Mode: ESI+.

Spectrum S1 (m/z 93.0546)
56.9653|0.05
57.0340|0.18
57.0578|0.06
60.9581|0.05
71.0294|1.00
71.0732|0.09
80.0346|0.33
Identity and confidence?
Ion formula C3H9O3+; adduct and structure open. Much of the strong signal is not assigned to this ion. RT = 32 s

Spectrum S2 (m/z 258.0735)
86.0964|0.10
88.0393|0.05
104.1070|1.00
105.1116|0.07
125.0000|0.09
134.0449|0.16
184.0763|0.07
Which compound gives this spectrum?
Tentatively pantothenic acid, CC(C)(CO)C(O)C(=O)NCCC(=O)O or a related isomer (C9H17NO5, [M+K]+). This ion alone may not settle the call. (p = 0.62). RT = 34 s.
Peaks:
m/z 134.0449 C4H8NO4+
m/z 125.0000 C4H6KO2+
m/z 104.1070 C5H14NO+
m/z 88.0393 C3H6NO2+
m/z 86.0964 C5H12N+

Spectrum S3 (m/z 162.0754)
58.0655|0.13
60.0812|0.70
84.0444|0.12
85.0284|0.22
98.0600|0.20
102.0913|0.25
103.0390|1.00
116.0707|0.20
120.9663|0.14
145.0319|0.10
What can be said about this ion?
[M+H]+ of C6H11NO4; best candidate, uncertain: Glutamic acid gamma methyl ester, COC(=O)CCC(N)C(=O)O. Class: Carboxylic acids and derivatives. (p = 0.64). RT = 30 s.
Structure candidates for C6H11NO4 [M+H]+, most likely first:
Glutamic acid gamma methyl ester, COC(=O)CCC(N)C(=O)O 64%
methyl glutamate, COC(=O)C(N)CCC(=O)O 3%
other 33%
Peaks:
m/z 116.0707 C5H10NO2+ (loss of CH2O2)
m/z 103.0390 C4H7O3+ (loss of C2H5NO)
m/z 98.0600 C5H8NO+ (loss of CH2O2 + H2O)
m/z 85.0284 C4H5O2+ (loss of C2H7NO2)
m/z 84.0444 C4H6NO+ (loss of C2H6O3)
m/z 60.0812 C3H10N+
m/z 58.0655 C3H8N+

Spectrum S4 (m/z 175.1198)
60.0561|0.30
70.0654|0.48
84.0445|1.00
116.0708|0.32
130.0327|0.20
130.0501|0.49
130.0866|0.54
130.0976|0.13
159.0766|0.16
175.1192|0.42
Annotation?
[M+H]+ of C6H14N4O2; best candidate, uncertain: Arginine, NC(N)=NCCCC(N)C(=O)O. (p = 0.53). RT = 28 s.
Structure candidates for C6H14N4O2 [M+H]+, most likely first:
Arginine, NC(N)=NCCCC(N)C(=O)O 53%
other 47%
Peaks:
m/z 175.1192 precursor
m/z 130.0976 C5H12N3O+ (loss of CH3NO)
m/z 116.0708 C5H10NO2+ (loss of CH5N3)
m/z 84.0445 C4H6NO+ (loss of C2H9N3O)
m/z 70.0654 C4H8N+

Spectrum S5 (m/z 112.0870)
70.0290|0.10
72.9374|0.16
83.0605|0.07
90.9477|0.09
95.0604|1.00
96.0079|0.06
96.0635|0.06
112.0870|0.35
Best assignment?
[M+H]+ of C5H9N3; best candidate, uncertain: Histamine, NCCc1c[nH]cn1. (p = 0.59). RT = 29 s.
Structure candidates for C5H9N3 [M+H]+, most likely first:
Histamine, NCCc1c[nH]cn1 59%
other 41%
Peaks:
m/z 112.0870 precursor
m/z 95.0604 C5H7N2+ (loss of NH3)
m/z 83.0605 C4H7N2+ (loss of CH3N)

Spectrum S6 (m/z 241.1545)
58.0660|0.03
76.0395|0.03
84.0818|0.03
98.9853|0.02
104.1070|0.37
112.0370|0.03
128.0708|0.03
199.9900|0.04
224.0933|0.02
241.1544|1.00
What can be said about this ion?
Tentative composition C12H21N2O3+. The call may need more than this one scan. (p = 0.75). RT = 31 s.
Peaks:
m/z 241.1544 precursor
m/z 128.0708 C6H10NO2+
m/z 104.1070 C5H14NO+
m/z 84.0818 C5H10N+
m/z 76.0395 C2H6NO2+
m/z 58.0660 C3H8N+

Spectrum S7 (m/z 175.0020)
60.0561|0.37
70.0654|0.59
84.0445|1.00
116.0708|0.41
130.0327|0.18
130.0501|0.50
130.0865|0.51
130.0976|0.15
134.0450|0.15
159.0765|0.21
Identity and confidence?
Formula: undetermined. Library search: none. RT = 26 s

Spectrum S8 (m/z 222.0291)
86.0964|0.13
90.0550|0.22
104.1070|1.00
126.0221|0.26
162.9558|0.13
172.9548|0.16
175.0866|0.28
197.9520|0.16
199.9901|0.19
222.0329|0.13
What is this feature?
Tentative composition C5H14KNO4P+. RT = 32 s

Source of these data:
Organism: Mus musculus
Mass spectrometer: Q-Exactive
Preparation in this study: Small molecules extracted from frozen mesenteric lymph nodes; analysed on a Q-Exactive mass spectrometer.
Material: mesenteric lymph node
Genotype: LDLR knockout
Treatment: IHH exposure in chamber
Latitude and longitude as deposited: 32.84 N, 117.26 W
Medium: high-fat diet
Time: 4 weeks
Study: Mouse Mesenteric Lymph Node Metabolites
